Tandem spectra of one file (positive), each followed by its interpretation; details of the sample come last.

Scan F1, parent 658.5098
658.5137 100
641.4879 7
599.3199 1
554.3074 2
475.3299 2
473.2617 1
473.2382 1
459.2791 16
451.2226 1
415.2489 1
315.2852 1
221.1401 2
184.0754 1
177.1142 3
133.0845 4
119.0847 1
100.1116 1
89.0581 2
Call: Best ion formula, uncertain: C33H72NO11+. The call may need more than this one scan. Estimated probability 0.61. Elutes at 2.0 min.
Peak assignments: 119.0847 = C9H11+ | 177.1142 = C11H15NO+• | 184.0754 = C12H10NO+ | 459.2791 = C20H43O11+ | 641.4879 = C33H69O11+ (loss of NH3) | 658.5137 = C33H72NO11+ precursor

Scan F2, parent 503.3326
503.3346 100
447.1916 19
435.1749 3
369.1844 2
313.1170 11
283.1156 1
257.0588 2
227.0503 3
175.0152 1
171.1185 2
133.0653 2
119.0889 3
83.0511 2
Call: Best ion formula, uncertain: C25H52KO7+. This ion alone may not settle the call. Elutes at 2.0 min.

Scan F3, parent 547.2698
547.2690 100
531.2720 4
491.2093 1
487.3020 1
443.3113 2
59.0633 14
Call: Best ion formula, uncertain: C25H45N2O7P2+. This ion alone may not settle the call. Elutes at 2.0 min.

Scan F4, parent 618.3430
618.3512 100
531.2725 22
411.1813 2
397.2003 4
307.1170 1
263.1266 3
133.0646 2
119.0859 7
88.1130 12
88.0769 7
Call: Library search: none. No formula scored well. By mass alone: 119.0859 C9H11+, 88.1130 C5H14N+. Elutes at 2.0 min.

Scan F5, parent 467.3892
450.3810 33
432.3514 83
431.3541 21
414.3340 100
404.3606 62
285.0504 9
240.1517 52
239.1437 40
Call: Best ion formula, uncertain: C28H52NO4+. The selected precursor is its M+1 isotope peak. Elutes at 2.1 min.

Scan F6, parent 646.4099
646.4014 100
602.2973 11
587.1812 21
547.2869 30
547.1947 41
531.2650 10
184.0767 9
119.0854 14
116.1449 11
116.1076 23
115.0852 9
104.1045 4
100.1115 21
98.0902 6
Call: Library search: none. No formula scored well. By mass alone: 119.0854 C9H11+, 116.1076 C6H14NO+, 100.1115 C6H14N+. Elutes at 2.1 min.

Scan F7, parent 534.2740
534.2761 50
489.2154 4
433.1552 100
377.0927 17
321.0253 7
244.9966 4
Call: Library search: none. No formula scored well. Elutes at 2.1 min.

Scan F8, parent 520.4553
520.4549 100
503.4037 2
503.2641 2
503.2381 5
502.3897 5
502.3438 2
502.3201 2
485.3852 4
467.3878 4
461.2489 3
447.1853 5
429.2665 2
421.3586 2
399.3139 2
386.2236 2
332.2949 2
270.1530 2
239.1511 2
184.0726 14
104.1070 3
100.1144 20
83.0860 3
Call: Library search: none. No formula scored well. By mass alone: 104.1070 C5H14NO+, 83.0860 C6H11+. Commonly read as 104.1070 (choline), though other structures fit. Elutes at 2.2 min.

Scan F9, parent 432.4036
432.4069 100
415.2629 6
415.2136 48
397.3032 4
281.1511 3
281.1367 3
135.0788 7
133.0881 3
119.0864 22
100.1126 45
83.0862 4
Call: Best ion formula, uncertain: C25H54NO4+. Estimated probability 0.58. Elutes at 2.3 min.
Peak assignments: 83.0862 = C6H11+ | 100.1126 = C6H14N+ | 119.0864 = C9H11+ | 432.4069 = C25H54NO4+ precursor

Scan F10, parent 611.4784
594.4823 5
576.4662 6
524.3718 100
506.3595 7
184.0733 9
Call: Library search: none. Ranked ion formulas (unconfirmed): C38H63N2O4+, score 0.10. Elutes at 2.4 min.

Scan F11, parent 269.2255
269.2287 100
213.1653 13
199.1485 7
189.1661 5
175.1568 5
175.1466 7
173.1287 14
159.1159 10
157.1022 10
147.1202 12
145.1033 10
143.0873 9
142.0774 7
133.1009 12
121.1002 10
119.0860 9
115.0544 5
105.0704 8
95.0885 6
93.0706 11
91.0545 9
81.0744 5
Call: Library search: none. No formula scored well. By mass alone: 157.1022 C12H13+, 133.1009 C10H13+, 119.0860 C9H11+, 115.0544 C9H7+, 105.0704 C8H9+, 93.0706 C7H9+, 91.0545 C7H7+. Commonly read as 91.0545 (benzyl or tropylium), though other structures fit. Elutes at 2.5 min.

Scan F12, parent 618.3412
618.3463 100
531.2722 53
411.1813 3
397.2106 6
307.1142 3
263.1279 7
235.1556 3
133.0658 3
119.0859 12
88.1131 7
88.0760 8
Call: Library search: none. No formula scored well. By mass alone: 119.0859 C9H11+, 88.1131 C5H14N+, 88.0760 C4H10NO+. Elutes at 2.5 min.

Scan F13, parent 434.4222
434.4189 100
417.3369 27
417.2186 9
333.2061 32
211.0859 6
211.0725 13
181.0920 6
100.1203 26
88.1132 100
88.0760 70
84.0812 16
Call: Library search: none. No formula scored well. By mass alone: 88.0760 C4H10NO+, 84.0812 C5H10N+. Commonly read as 84.0812 (lysine or pipecolate immonium), though other structures fit. Elutes at 2.7 min.

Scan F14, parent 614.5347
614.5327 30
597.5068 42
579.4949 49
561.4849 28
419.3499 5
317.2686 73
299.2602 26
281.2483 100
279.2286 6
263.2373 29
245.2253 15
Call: Likely formula C36H68O6 ([M+NH4]+, ion C36H72NO6+). Estimated probability 0.90. Elutes at 2.7 min.
Peak assignments: 263.2373 = C18H31O+ | 281.2483 = C18H33O2+ | 299.2602 = C18H35O3+ | 317.2686 = C18H37O4+ | 597.5068 = C36H69O6+ (loss of NH3) | 614.5327 = C36H72NO6+ precursor

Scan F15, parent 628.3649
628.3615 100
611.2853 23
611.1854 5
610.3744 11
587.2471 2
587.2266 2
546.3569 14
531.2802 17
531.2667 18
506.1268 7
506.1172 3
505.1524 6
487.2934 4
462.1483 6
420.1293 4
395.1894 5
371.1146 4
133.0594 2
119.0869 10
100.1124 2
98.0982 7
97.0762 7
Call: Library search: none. No formula scored well. By mass alone: 100.1124 C6H14N+, 97.0762 C5H9N2+. Elutes at 2.7 min.

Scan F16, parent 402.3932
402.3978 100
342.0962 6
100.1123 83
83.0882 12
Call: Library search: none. Ranked ion formulas (unconfirmed): C24H52NO3+, score 0.38. By mass alone: 100.1123 C6H14N+. Elutes at 2.7 min.

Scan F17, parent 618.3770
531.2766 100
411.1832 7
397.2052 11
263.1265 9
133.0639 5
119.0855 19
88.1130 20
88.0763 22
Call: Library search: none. No formula scored well. By mass alone: 119.0855 C9H11+, 88.1130 C5H14N+, 88.0763 C4H10NO+. Elutes at 2.8 min.

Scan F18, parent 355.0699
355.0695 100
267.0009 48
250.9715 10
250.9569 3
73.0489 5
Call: Likely siloxane background ion. Estimated probability 0.95. Elutes at 2.9 min.

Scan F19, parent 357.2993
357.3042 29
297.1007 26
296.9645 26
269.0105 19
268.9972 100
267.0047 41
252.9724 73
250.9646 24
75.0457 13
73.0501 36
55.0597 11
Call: Ion formula C21H41O4+; adduct and structure open. This scan alone may not settle the call. Elutes at 2.9 min.

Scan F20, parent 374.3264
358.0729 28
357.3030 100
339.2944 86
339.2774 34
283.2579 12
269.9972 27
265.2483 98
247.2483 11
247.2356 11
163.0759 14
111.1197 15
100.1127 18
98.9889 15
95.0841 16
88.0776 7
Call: Ion formula C21H44NO4+; adduct and structure open. This scan alone may not settle the call. Elutes at 2.9 min.

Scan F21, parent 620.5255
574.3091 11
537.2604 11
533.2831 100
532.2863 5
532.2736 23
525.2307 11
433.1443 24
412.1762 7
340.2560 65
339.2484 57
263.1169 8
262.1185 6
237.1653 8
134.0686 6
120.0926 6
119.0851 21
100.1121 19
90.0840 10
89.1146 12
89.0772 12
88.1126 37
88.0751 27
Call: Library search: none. No formula scored well. By mass alone: 119.0851 C9H11+, 100.1121 C6H14N+, 88.1126 C5H14N+, 88.0751 C4H10NO+. Elutes at 3.0 min.

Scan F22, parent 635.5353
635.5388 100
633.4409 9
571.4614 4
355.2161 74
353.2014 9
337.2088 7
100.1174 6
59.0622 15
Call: Best ion formula, uncertain: C38H71N2O5+. This ion alone may not settle the call. Elutes at 3.0 min.

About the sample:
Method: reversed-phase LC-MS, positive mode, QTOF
Run type: pooled QC
Dataset: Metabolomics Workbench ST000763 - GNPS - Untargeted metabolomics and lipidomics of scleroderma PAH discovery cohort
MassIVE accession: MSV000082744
